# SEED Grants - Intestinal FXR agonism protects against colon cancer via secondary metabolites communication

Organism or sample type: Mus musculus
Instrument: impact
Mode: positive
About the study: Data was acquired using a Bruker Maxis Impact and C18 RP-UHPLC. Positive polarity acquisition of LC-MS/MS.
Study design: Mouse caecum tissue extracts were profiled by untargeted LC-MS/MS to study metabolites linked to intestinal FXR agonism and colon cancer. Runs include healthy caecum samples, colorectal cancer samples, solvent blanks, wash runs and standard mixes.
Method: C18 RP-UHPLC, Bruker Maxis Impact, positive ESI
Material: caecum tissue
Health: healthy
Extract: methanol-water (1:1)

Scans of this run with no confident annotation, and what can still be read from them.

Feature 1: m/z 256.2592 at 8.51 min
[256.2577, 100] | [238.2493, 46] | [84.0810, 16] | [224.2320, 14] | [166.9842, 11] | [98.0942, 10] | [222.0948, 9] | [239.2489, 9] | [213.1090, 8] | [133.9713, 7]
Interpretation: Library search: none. No formula scored well. Neutral losses: H2O to 238.2493, CH4O to 224.2320.

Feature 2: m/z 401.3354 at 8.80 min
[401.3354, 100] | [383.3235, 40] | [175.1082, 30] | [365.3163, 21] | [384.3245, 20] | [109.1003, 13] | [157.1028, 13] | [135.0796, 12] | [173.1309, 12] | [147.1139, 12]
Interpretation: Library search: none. No formula scored well. Neutral losses: H2O to 383.3235. Low-mass fragments fit 109.1003 C8H13+.

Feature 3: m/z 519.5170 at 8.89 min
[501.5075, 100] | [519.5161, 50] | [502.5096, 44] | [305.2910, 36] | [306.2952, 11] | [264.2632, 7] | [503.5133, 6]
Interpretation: Reads as inorganic or metal-containing ion. (p = 0.80)

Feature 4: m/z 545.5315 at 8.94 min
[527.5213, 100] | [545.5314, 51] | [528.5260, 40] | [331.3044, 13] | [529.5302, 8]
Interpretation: Reads as inorganic or metal-containing ion. (p = 0.80)

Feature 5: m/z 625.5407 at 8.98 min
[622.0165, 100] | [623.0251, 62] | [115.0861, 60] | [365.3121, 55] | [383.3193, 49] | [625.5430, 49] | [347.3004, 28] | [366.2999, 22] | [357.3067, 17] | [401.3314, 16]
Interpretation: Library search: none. No formula scored well. Low-mass fragments fit 115.0861 C5H11N2O+.

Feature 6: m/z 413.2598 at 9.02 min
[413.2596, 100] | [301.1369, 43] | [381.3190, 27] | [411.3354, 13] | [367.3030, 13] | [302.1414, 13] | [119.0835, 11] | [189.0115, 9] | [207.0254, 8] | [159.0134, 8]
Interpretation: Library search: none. No formula scored well.

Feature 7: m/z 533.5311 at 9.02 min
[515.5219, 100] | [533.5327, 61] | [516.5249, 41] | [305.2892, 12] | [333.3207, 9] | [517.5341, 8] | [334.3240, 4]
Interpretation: Reads as inorganic or metal-containing ion. (p = 0.80)

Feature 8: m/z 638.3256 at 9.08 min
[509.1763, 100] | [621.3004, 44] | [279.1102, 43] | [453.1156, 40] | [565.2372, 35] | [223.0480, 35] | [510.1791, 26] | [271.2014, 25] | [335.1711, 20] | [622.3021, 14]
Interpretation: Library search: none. Ranked ion formulas (unconfirmed): C31H48N3O11+, score 0.10. Neutral losses: NH3 to 621.3004.

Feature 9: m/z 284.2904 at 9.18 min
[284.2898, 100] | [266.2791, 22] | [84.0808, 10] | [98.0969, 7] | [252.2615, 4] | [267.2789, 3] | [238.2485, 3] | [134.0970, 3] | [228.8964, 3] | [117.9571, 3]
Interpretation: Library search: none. No formula scored well. Neutral losses: H2O to 266.2791, C2H6O to 238.2485. Low-mass fragments fit 84.0808 C5H10N+.

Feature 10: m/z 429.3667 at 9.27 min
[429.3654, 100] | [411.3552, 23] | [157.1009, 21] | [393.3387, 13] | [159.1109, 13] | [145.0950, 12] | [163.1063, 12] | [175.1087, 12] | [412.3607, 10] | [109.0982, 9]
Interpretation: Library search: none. No formula scored well. Neutral losses: H2O to 411.3552. Low-mass fragments fit 157.1009 C12H13+.

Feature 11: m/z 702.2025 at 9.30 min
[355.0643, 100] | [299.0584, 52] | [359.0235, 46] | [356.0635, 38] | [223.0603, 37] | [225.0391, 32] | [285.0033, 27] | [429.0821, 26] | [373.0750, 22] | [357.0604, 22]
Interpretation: Reads as siloxane background ion. (p = 0.95)

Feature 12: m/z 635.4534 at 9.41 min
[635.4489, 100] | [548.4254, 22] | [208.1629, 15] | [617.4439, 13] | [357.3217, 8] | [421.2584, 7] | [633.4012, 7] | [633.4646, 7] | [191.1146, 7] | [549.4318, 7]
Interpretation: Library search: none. No formula scored well. Neutral losses: H2O to 617.4439.

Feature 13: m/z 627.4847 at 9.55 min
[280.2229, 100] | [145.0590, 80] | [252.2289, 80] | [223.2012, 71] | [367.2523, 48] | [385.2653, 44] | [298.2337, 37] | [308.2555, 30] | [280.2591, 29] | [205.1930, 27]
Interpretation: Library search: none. No formula scored well.

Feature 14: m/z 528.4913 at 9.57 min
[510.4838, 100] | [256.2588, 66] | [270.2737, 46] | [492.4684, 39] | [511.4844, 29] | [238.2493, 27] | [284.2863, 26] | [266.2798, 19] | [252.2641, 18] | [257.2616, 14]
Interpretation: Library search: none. No formula scored well. Neutral losses: 2 H2O to 492.4684.

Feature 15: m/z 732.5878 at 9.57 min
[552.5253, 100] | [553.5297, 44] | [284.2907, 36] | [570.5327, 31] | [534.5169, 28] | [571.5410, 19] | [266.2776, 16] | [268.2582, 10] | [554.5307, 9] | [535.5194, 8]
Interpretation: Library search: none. No formula scored well. Neutral losses: C6H10O5 to 570.5327, C6H12O6 to 552.5253.
